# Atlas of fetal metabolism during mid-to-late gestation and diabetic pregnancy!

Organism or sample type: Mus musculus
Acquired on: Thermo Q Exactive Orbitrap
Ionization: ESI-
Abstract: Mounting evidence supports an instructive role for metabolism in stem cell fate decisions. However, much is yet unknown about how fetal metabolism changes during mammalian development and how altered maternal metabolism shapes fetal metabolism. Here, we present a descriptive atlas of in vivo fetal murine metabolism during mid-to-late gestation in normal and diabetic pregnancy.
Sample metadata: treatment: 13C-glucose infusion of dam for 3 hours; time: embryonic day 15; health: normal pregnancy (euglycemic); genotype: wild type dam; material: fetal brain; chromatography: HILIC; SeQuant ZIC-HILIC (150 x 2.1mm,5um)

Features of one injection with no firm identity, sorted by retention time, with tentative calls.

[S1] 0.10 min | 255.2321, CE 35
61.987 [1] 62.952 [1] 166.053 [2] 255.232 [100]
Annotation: Ion formula C16H31O2-; adduct and structure open.

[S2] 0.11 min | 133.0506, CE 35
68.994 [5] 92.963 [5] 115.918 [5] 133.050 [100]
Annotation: Ion formula probably C5H9O4-.

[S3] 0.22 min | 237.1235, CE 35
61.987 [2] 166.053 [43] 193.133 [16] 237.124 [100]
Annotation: Ion formula probably C12H17N2O3-. A better scan would help confirm this.

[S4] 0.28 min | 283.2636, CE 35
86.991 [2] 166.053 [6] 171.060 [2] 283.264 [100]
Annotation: Ion formula C18H35O2-; adduct and structure open.

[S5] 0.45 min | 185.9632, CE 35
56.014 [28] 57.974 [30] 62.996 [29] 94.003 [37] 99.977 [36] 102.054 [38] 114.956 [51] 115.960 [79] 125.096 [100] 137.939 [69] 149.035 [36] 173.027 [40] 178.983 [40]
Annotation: Likely inorganic or metal-containing ion.

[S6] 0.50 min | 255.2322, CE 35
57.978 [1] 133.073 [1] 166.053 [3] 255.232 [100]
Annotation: Ion formula C16H31O2-; adduct and structure open.

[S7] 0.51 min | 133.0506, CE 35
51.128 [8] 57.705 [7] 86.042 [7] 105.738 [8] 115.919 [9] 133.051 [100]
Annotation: Ion formula probably C5H9O4-. A better scan would help confirm this.

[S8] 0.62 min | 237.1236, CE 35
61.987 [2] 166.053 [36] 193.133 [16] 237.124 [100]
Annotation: Ion formula probably C12H17N2O3-. A better scan would help confirm this.

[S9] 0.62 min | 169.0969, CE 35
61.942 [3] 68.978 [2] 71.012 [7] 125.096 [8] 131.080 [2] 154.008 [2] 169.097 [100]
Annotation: Ion formula C8H13N2O2-; adduct and structure open. A better scan would help confirm this.

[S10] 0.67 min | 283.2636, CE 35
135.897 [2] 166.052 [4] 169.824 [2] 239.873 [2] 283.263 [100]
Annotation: Ion formula C18H35O2-; adduct and structure open.

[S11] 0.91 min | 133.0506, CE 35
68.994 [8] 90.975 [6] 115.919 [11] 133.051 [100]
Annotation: Ion formula C5H9O4-; adduct and structure open. A better scan would help confirm this.

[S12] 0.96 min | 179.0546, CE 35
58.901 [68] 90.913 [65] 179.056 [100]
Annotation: Ion formula probably C6H11O6-. Another ion of the same compound would help confirm this.

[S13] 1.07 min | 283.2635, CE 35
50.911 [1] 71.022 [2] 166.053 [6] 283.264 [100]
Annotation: Ion formula C18H35O2-; adduct and structure open.

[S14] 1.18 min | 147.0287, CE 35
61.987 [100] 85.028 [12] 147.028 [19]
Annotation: Ion formula probably C5H7O5-. A better scan would help confirm this. Much of the strong signal is not assigned to this ion. The spectrum may be mixed.

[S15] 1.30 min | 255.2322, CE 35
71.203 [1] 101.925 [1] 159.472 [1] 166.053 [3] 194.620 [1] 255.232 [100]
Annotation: Ion formula C16H31O2-; adduct and structure open. A better scan would help confirm this.

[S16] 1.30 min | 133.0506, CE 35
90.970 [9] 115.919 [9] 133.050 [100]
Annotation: Ion formula C5H9O4-; adduct and structure open. A better scan would help confirm this.

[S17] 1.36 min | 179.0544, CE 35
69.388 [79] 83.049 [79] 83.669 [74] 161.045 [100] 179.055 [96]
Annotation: Ion formula probably C6H11O6-. Another ion of the same compound would help confirm this.

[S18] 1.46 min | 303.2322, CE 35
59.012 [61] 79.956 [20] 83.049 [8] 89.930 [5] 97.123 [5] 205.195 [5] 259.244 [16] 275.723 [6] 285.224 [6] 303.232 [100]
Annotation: Ion formula C20H31O2-; adduct and structure open. A better scan would help confirm this.

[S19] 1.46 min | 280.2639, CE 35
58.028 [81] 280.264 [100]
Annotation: Ion formula C18H34NO-; adduct and structure open.

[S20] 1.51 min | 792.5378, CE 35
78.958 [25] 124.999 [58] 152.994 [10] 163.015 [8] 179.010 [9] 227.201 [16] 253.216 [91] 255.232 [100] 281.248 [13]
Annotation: Tentatively CCCCCCCCCCCCCCCC(=O)OCC(COP(=O)(O)OCCNC(=O)OCCOC)OC(=O)CCCCCCCCCCCCCCC or a related isomer (C41H80NO11P, [M-H]-).
Structure candidates for C41H80NO11P [M-H]-, most likely first: CCCCCCCCCCCCCCCC(=O)OCC(COP(=O)(O)OCCNC(=O)OCCOC)OC(=O)CCCCCCCCCCCCCCC 0.51; something else 0.49
Peak formulas, by exact mass: 227.201 C14H27O2-; 253.216 C16H29O2-; 255.232 C16H31O2-; 281.248 C18H33O2-

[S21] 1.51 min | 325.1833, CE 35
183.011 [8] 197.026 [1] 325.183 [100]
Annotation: Ion formula C18H29O3S-; adduct and structure open. A better scan would help confirm this.

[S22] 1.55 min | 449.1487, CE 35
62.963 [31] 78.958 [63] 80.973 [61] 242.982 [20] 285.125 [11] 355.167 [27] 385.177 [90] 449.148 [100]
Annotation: Ion C19H31O8P2-, likely [M-H]- of C19H32O8P2; structure open.

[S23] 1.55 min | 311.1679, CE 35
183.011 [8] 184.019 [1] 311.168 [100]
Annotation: Ion formula probably C17H27O3S-. A better scan would help confirm this.

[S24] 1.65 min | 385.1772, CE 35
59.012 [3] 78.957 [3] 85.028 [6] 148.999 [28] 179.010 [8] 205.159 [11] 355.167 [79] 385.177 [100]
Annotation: Likely metal adduct ion.

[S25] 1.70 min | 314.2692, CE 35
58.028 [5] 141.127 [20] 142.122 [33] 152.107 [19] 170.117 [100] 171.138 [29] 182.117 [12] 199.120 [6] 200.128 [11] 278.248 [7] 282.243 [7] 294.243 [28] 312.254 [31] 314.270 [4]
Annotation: Ion formula C18H36NO3-; adduct and structure open.
